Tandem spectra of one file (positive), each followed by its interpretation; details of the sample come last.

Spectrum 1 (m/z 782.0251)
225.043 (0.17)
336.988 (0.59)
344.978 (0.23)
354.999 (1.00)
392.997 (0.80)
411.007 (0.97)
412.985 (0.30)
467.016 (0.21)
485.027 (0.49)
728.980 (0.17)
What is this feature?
No annotation. Retention time: 642 s.

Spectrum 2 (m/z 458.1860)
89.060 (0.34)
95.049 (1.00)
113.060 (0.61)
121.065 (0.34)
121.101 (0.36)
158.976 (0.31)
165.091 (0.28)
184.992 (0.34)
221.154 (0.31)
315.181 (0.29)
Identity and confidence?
Tentative composition C23H34Cl2NO4+. Retention time: 653 s.
Annotated peaks: m/z 221.154 C14H21O2+; m/z 184.992 C9H7Cl2+; m/z 165.091 C10H13O2+; m/z 158.976 C7H5Cl2+; m/z 121.101 C9H13+; m/z 121.065 C8H9O+; m/z 113.060 C6H9O2+; m/z 95.049 C6H7O+

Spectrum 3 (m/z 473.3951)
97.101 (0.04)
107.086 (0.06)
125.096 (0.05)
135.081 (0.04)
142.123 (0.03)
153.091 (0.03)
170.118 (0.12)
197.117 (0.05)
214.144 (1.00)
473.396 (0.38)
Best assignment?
Tentative formulas, best first: C26H53N2O5+ (100% of fragment height). Under C26H53N2O5+: assigned ions: 214.144 C11H20NO3+, 197.117 C11H17O3+, 170.118 C9H16NO2+, 125.096 C8H13O+, 107.086 C8H11+. Retention time: 569 s.

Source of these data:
Source given for the study: environmental samples
Mass spectrometer: Q Exactive
Study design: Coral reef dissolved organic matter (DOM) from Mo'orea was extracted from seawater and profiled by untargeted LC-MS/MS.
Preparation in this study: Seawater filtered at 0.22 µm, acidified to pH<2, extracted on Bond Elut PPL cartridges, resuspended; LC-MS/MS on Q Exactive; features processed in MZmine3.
Setting: coral reef, Mo'orea
Method: Q Exactive LC-MS/MS, PPL extract
Material: seawater DOM (PPL extract)
Data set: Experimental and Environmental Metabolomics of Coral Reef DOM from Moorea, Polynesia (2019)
